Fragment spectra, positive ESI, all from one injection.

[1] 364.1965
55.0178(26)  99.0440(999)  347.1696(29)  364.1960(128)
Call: Likely C=CC(=O)OCCOCCOCCOCCOCCOC(=O)C=C (C16H26O8, [M+NH4]+). Class: Carboxylic acids and derivatives. Confidence 0.74.
Fragment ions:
m/z 99.0440 C5H7O2+
m/z 364.1960 C16H30NO8+ precursor
Possible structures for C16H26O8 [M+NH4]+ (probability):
C=CC(=O)OCCOCCOCCOCCOCCOC(=O)C=C: 0.74
none of these: 0.26

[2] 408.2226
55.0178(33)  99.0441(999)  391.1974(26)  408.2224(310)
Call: Best ion formula, uncertain: C18H34NO9+. Confidence 0.76.
Fragment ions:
m/z 99.0441 C5H7O2+
m/z 408.2224 C18H34NO9+ precursor

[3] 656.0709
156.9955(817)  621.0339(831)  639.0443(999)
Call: Reads as inorganic or metal-containing ion. A better scan would help confirm this. Confidence 0.78.

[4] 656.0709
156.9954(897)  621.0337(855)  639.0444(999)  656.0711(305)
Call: Reads as inorganic or metal-containing ion. A better scan would help confirm this. Confidence 0.78.

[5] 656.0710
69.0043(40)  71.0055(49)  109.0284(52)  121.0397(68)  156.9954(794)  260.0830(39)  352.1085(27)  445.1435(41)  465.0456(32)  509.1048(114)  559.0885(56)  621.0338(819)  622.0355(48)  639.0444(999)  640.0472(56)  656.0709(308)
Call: Reads as inorganic or metal-containing ion. A better scan would help confirm this. Confidence 0.78.

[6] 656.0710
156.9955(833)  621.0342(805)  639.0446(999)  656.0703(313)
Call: Reads as inorganic or metal-containing ion. A better scan would help confirm this. Confidence 0.78.

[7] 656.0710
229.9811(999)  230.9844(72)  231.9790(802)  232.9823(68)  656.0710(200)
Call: Reads as inorganic or metal-containing ion. Confidence 0.80.

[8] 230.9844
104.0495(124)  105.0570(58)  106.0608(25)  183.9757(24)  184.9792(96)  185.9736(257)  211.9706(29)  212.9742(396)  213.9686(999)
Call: Composition C8H9BrNO2+; not identified further. What was isolated is the M+1 isotope of that ion.

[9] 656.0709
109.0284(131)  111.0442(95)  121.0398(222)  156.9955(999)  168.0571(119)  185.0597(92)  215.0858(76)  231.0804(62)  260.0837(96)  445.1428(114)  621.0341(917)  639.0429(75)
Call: Reads as inorganic or metal-containing ion. A better scan would help confirm this. Confidence 0.78.

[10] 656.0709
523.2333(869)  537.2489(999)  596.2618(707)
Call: Reads as inorganic or metal-containing ion. A better scan would help confirm this. Confidence 0.78.

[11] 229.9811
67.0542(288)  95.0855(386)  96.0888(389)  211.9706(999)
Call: Ion C8H9BrNO2+, likely [M+H]+ of C8H8BrNO2; structure open. Confidence 0.72.
Fragment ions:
m/z 67.0542 C5H7+
m/z 211.9706 C8H7BrNO+ loss of H2O

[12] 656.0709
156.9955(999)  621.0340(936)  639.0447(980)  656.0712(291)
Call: Reads as inorganic or metal-containing ion. A better scan would help confirm this. Confidence 0.78.

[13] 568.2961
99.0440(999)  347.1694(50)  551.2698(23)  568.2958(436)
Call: Ion C25H46NO13+, likely [M+NH4]+ of C25H42O13; structure open. Confidence 0.86.
Fragment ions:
m/z 99.0440 C5H7O2+
m/z 347.1694 C16H27O8+
m/z 568.2958 C25H46NO13+ precursor

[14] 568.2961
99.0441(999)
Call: Ion C25H46NO13+, likely [M+NH4]+ of C25H42O13; structure open. Confidence 0.86.
Fragment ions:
m/z 99.0441 C5H7O2+

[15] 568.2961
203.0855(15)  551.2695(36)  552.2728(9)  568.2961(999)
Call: Ion C25H46NO13+, likely [M+NH4]+ of C25H42O13; structure open. A better scan would help confirm this. Confidence 0.80.
Fragment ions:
m/z 203.0855 C16H11+
m/z 551.2695 C25H43O13+ loss of NH3
m/z 568.2961 C25H46NO13+ precursor

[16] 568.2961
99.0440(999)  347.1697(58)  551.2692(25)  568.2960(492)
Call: Ion C25H46NO13+, likely [M+NH4]+ of C25H42O13; structure open. Confidence 0.86.
Fragment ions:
m/z 99.0440 C5H7O2+
m/z 347.1697 C16H27O8+
m/z 568.2960 C25H46NO13+ precursor
